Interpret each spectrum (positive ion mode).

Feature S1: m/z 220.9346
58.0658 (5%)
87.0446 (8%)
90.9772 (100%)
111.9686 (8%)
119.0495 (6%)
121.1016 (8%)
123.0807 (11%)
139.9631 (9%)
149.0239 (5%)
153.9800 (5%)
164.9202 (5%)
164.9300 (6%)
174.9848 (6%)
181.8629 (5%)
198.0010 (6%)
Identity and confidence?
Reads as inorganic or metal-containing ion. Estimated probability 0.80. Retention time: 224 s.

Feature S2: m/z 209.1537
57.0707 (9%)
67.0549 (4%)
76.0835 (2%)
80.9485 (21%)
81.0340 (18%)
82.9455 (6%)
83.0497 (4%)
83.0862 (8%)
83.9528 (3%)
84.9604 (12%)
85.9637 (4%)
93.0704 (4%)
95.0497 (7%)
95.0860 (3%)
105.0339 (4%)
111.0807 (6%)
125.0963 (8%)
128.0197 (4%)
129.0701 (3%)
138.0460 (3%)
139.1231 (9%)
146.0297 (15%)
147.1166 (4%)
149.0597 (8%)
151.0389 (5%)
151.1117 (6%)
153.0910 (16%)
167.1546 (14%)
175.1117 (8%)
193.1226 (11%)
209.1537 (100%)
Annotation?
Best ion formula, uncertain: C13H21O2+. Estimated probability 0.66. Retention time: 224 s.
Peak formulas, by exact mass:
- 57.0707 = C4H9+
- 67.0549 = C5H7+
- 81.0340 = C5H5O+
- 83.0497 = C5H7O+
- 83.0862 = C6H11+
- 93.0704 = C7H9+
- 95.0497 = C6H7O+
- 95.0860 = C7H11+
- 105.0339 = C7H5O+
- 111.0807 = C7H11O+ loss of C6H10O
- 125.0963 = C8H13O+ loss of C5H8O
- 129.0701 = C10H9+ loss of C3H12O2
- 147.1166 = C11H15+ loss of C2H6O2
- 151.1117 = C10H15O+ loss of C3H6O
- 153.0910 = C9H13O2+ loss of C4H8
- 175.1117 = C12H15O+ loss of CH6O
- 193.1226 = C12H17O2+ loss of CH4
- 209.1537 = C13H21O2+ precursor

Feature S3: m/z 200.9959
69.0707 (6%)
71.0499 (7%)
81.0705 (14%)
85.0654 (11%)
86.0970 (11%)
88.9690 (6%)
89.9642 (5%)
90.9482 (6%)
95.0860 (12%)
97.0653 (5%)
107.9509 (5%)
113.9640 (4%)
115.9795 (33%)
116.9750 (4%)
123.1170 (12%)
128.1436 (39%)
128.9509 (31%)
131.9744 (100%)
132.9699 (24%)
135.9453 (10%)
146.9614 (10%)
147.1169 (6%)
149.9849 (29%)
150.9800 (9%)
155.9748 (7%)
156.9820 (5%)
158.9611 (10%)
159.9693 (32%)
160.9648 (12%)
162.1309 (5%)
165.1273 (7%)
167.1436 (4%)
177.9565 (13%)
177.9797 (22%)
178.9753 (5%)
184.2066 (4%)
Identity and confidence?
Reads as inorganic or metal-containing ion. Estimated probability 0.80. Retention time: 225 s.

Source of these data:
Mass spectrometer: Q Exactive
Study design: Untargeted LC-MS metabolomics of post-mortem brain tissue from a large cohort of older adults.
Run details: run type: blank
Data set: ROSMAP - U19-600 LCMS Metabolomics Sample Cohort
Tags: brain
